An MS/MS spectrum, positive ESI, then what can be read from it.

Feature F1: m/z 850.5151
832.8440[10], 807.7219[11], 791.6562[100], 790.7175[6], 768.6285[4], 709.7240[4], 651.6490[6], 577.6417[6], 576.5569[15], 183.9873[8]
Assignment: Tentative composition C46H77NO11P+. A better scan would help confirm this. Much of the strong signal is not assigned to this ion. It comes off at 4045 s.

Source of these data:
Species: Homo sapiens
Instrument: LTQ Orbitrap Velos
Study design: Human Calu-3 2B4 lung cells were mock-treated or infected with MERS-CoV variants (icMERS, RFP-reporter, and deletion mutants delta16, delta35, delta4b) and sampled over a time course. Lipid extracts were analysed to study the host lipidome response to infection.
Material: Calu-3 2B4 cells
Time: 0 hours
Treatment: mock infection
Method: lipidomics, positive mode
Study: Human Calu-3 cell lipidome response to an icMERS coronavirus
